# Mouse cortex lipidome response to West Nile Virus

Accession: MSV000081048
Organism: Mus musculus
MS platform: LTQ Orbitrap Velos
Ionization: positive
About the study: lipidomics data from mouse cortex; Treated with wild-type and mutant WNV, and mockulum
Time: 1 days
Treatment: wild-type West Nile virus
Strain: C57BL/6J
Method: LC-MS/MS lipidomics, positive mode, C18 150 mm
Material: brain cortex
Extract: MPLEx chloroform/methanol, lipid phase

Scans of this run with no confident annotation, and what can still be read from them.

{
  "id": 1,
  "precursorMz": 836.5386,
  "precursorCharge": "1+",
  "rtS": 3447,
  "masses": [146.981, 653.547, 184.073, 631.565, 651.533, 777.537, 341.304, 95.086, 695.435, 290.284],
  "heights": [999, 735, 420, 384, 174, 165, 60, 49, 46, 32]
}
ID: Ion formula probably C46H79NO10P+.

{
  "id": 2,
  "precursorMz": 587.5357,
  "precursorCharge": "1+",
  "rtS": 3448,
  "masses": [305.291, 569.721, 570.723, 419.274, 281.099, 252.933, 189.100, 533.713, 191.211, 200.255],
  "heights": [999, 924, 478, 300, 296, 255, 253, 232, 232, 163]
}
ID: Ion formula probably C39H71O3+. This scan alone may not settle the call. Much of the strong signal is not assigned to this ion.

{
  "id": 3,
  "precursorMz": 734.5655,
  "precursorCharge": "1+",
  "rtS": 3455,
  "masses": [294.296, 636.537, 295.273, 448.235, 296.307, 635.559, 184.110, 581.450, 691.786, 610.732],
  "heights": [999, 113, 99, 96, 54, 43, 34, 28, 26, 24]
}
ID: Ion formula probably C40H81NO8P+. Much of the strong signal is not assigned to this ion.
